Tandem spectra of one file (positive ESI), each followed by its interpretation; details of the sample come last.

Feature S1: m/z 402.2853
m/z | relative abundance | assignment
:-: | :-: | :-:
81.0714 | 13 | 
85.0293 | 8 | C4H5O2+
93.0700 | 6 | C7H9+
95.0864 | 20 | C7H11+
107.0855 | 10 | C8H11+
121.1018 | 18 | C9H13+
137.1335 | 23 | C10H17+
144.1028 | 11 | C7H14NO2+
145.0504 | 3 | C6H9O4+
155.1440 | 39 | C10H19O+
156.1474 | 4 | 
163.1485 | 39 | C12H19+
164.1522 | 8 | 
181.1583 | 10 | 
199.1701 | 12 | C12H23O2+
241.1819 | 9 | C14H25O3+
325.2006 | 15 | 
402.2854 | 100 | C21H40NO6+ (precursor)
Result: Ion C21H40NO6+, likely [M+H]+ of C21H39NO6; structure open. Elutes at 270 s.

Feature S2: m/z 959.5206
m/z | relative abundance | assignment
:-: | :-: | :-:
129.0557 | 13 | C6H9O3+
141.0190 | 17 | C6H5O4+
147.0659 | 19 | C6H11O4+
149.1335 | 11 | C11H17+
189.1647 | 17 | C14H21+
201.1647 | 11 | C15H21+
205.1598 | 19 | C14H21O+
207.1748 | 22 | C14H23O+
215.1801 | 10 | C16H23+
233.1913 | 18 | C16H25O+
421.3480 | 62 | C30H45O+
422.3520 | 19 | 
439.3574 | 100 | C30H47O2+
440.3610 | 31 | 
457.3680 | 69 | C30H49O3+
458.3715 | 25 | 
597.3774 | 11 | 
615.3871 | 14 | 
Result: [M+H]+ of C48H78O19; a weak lead is CC1OC(OC2C(OC3C(OC4CCC5(C)C(CCC6(C)C5CC=C5C7CC(C)(CO)CC(O)C7(C)CCC56C)C4(C)CO)OC(C(=O)O)C(O)C3O)OC(CO)C(O)C2O)C(O)C(O)C1O or something close to it. Elutes at 271 s.
Structure candidates for C48H78O19 [M+H]+, most likely first: CC1OC(OC2C(OC3C(OC4CCC5(C)C(CCC6(C)C5CC=C5C7CC(C)(CO)CC(O)C7(C)CCC56C)C4(C)CO)OC(C(=O)O)C(O)C3O)OC(CO)C(O)C2O)C(O)C(O)C1O (26%); soyasaponin A3, CC1OC(OC2C(OC3C(OC4CCC5(C)C(CCC6(C)C5CC=C5C7CC(C)(C)C(O)C(O)C7(C)CCC56C)C4(C)CO)OC(C(=O)O)C(O)C3O)OC(CO)C(O)C2O)C(O)C(O)C1O (11%); CC1OC(OC2C(OC3C(OC4CCC5(C)C(CCC6(C)C5CC=C5C7CC(C)(CO)C(C)C(O)C7(C)CCC56C)C4CO)OC(C(=O)O)C(O)C3O)OC(CO)C(O)C2O)C(O)C(O)C1O (5%); something else (58%)

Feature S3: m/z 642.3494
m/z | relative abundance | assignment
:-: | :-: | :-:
85.0298 | 4 | C4H5O2+
123.0443 | 9 | C7H7O2+
277.2178 | 3 | 
305.2131 | 30 | C19H29O3+
306.2155 | 8 | 
407.2416 | 15 | 
408.2508 | 4 | 
466.3169 | 100 | 
467.3194 | 34 | 
468.3227 | 4 | 
642.3494 | 27 | C32H52NO12+ (precursor)
Result: Ion formula probably C32H52NO12+. Elutes at 274 s.

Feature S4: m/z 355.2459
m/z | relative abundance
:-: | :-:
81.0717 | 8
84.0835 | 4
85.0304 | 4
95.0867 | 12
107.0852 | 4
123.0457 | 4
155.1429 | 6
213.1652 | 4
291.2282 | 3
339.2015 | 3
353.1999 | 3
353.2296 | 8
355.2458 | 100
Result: Composition C18H36NaO5+; not identified further. Another ion of the same compound would help confirm this. Elutes at 277 s.

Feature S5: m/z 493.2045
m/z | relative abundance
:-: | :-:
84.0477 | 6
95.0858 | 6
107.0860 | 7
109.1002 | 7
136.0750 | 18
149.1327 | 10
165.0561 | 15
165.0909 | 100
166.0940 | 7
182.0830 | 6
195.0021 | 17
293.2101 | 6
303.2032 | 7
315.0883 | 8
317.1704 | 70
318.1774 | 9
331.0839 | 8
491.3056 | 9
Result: Composition C23H34NaO10+; not identified further. This scan alone may not settle the call. Elutes at 278 s.

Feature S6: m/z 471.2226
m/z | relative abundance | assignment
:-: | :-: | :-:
85.0299 | 91 | C4H5O2+
95.0863 | 31 | C7H11+
98.9859 | 50 | 
109.1025 | 30 | C8H13+
121.1009 | 34 | C9H13+
123.0452 | 92 | C7H7O2+
133.1030 | 22 | 
144.1040 | 33 | 
147.0454 | 47 | C9H7O2+
147.1189 | 23 | 
149.1333 | 25 | C11H17+
163.0772 | 24 | C10H11O2+
171.1154 | 31 | 
265.2182 | 29 | C17H29O2+
275.2021 | 36 | C18H27O2+
277.1800 | 71 | C17H25O3+
293.2137 | 100 | C18H29O3+
294.2139 | 28 | 
Result: Ion formula probably C23H35O10+. This scan alone may not settle the call. Elutes at 278 s.

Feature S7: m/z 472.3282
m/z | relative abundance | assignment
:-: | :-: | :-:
85.0291 | 26 | C4H5O2+
86.0338 | 7 | 
95.0870 | 9 | C7H11+
98.9820 | 8 | 
123.0449 | 12 | C7H7O2+
131.0492 | 7 | C9H7O+
133.1030 | 8 | 
135.1171 | 9 | C10H15+
144.1013 | 11 | 
155.1089 | 7 | 
159.1158 | 11 | 
161.1317 | 8 | 
265.2171 | 12 | C17H29O2+
275.2022 | 11 | 
293.2110 | 25 | C18H29O3+
294.2205 | 13 | C18H30O3+•
312.2516 | 13 | 
472.3268 | 100 | C25H46NO7+ (precursor)
Result: Tentatively the lipid CAR 18:2;O3 (C25H45NO7, [M+H]+). Elutes at 279 s.

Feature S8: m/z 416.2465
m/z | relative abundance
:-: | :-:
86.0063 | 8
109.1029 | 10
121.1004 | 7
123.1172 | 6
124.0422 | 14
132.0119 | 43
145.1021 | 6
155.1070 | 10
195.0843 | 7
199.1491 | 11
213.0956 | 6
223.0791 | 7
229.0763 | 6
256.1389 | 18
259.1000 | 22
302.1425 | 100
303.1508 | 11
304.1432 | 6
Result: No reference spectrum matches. Tentative formulas, best first: C21H38NO5S+, score 0.23. Fragments with one fitting formula: 145.1021 C11H13+, 123.1172 C9H15+. Elutes at 281 s.

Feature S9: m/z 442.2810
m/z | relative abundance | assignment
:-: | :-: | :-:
84.0455 | 26 | C4H6NO+
95.0864 | 7 | C7H11+
102.0566 | 24 | 
105.0689 | 4 | 
109.1016 | 4 | C8H13+
121.1031 | 11 | 
130.0512 | 100 | C5H8NO3+
131.0560 | 5 | 
135.1183 | 5 | C10H15+
147.1173 | 6 | C11H15+
148.0612 | 67 | C5H10NO4+
149.0616 | 4 | 
149.1328 | 5 | C11H17+
173.1328 | 5 | C13H17+
177.0516 | 5 | 
187.1515 | 6 | 
215.1800 | 5 | C16H23+
277.2140 | 7 | 
Result: Ion C23H40NO7+, likely [M+H]+ of C23H39NO7; structure open. Elutes at 282 s.

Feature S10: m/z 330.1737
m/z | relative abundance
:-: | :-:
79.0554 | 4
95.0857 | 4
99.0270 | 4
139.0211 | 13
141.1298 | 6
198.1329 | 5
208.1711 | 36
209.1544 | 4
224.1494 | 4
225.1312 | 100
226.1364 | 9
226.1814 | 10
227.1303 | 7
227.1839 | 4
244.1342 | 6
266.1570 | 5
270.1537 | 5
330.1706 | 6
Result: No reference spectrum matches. Tentative formulas, best first: C16H28NO4S+, score 0.88. Top candidate: [M+H]+ of C16H27NO4S. Assuming C16H28NO4S+: assigned ions: 270.1537 C14H24NO2S+, 244.1342 C15H18NO2+, 227.1303 C12H19O4+, 226.1814 C13H24NO2+, 225.1312 C13H21OS+, 224.1494 C13H22NS+, 209.1544 C13H21O2+, 208.1711 C13H22NO+, 198.1329 C11H20NS+, 139.0211 C7H7OS+, 95.0857 C7H11+, 79.0554 C6H7+. Elutes at 284 s.

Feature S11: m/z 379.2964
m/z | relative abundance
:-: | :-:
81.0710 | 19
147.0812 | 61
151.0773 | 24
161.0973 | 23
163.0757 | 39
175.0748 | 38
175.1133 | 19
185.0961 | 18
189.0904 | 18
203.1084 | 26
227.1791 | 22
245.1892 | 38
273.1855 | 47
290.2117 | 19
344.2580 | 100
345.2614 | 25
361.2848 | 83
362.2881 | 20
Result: Ion formula probably C22H39N2O3+. Elutes at 287 s.

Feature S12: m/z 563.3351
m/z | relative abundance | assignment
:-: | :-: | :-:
85.0290 | 10 | C4H5O2+
121.1024 | 16 | C9H13+
126.0228 | 27 | C2H8NO3S+
135.1176 | 12 | C10H15+
144.1012 | 9 | 
149.1320 | 6 | 
161.1335 | 6 | C12H17+
165.0911 | 6 | C10H13O2+
277.2180 | 23 | C18H29O2+
278.2177 | 6 | C14H32NO2S+
347.2398 | 6 | C17H35N2O3S+
361.2365 | 7 | C17H33N2O6+
379.2485 | 11 | C22H35O5+
437.3402 | 14 | C25H45N2O4+
438.3240 | 74 | C25H44NO5+
439.3278 | 26 | 
561.3464 | 6 | 
563.3353 | 100 | C27H51N2O8S+ (precursor)
Result: Ion formula probably C27H51N2O8S+. Elutes at 291 s.
Structure candidates for C27H50N2O8S [M+H]+, most likely first: C[N+](C)(C)CC(CC(=O)[O-])OC(=O)CCCCCCCC=CCCCCCCCC(=O)NCCS(=O)(=O)O (in silico) (18%); something else (82%)

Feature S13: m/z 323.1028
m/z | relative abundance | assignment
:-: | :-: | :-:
180.0797 | 3 | 
205.0775 | 4 | 
206.0837 | 12 | 
207.0924 | 8 | C14H11N2+
235.0874 | 12 | C15H11N2O+ (loss of C3H4O3)
263.0818 | 100 | C16H11N2O2+ (loss of C2H4O2)
264.0848 | 10 | 
281.0922 | 7 | C16H13N2O3+ (loss of C2H2O)
291.0781 | 4 | C17H11N2O3+ (loss of CH4O)
309.0901 | 4 | 
Result: Tentatively COC(=O)c1cc2c([nH]c3ccccc32)c(-c2ccc(CO)o2)n1 (C18H14N2O4, [M+H]+). Elutes at 292 s.
Structure candidates for C18H14N2O4 [M+H]+, most likely first: COC(=O)c1cc2c([nH]c3ccccc32)c(-c2ccc(CO)o2)n1 (63%); something else (37%)

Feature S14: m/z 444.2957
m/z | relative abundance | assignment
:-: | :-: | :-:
84.0453 | 37 | C4H6NO+
95.0863 | 17 | C7H11+
97.0670 | 4 | 
102.0560 | 23 | C4H8NO2+
119.0866 | 7 | C9H11+
121.1018 | 7 | C9H13+
130.0507 | 97 | C5H8NO3+
131.0518 | 4 | 
137.1316 | 4 | 
147.1173 | 8 | C11H15+
148.0618 | 100 | C5H10NO4+
149.0644 | 4 | 
149.1331 | 4 | C11H17+
152.0588 | 4 | 
173.0958 | 4 | 
173.1305 | 6 | 
213.1607 | 4 | 
279.2321 | 14 | C18H31O2+
Result: [M+H]+ of C23H41NO7; a weak lead is 2-(17-carboxyheptadecanoylamino)pentanedioic acid, O=C(O)CCCCCCCCCCCCCCCCC(=O)NC(CCC(=O)O)C(=O)O or something close to it. Likely class: Carboxylic acids and derivatives. Elutes at 292 s.
Structure candidates for C23H41NO7 [M+H]+, most likely first: 2-(17-carboxyheptadecanoylamino)pentanedioic acid, O=C(O)CCCCCCCCCCCCCCCCC(=O)NC(CCC(=O)O)C(=O)O (17%); O=C(O)CCC(NC(=O)CCCCCCCC1OC1CCCCCCCCO)C(=O)O (in silico) (5%); CCCCCCC(O)CC1OC1CCCCCCCC(=O)NC(CCC(=O)O)C(=O)O (in silico) (4%); something else (74%)

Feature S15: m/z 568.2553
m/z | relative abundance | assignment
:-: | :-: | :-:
142.9409 | 3 | 
166.0866 | 3 | 
322.2737 | 4 | C18H37NNaO2+
345.2085 | 10 | 
355.1316 | 4 | 
359.1233 | 3 | 
389.2310 | 49 | 
390.2300 | 10 | 
391.2440 | 3 | 
429.2251 | 100 | C23H34NaO6+
430.2272 | 36 | 
431.2367 | 6 | 
467.2554 | 3 | 
488.2963 | 16 | 
565.2922 | 4 | 
Result: Ion C26H43NNaO9S+, likely [M+Na]+ of C26H43NO9S; structure open. Another ion of the same compound would help confirm this. Elutes at 297 s.

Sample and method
Sample origin: Mus musculus
Instrument: maXis
Sample: time: day 0; extract: 50% methanol; treatment: Salmonella infection; material: feces; method: C18 reverse phase, positive ESI, Bruker maXis Impact; sex: female; health: healthy
Study: SEED - Mouse Fecal Samples
Tags: mouse, fecal, CMI, SEED
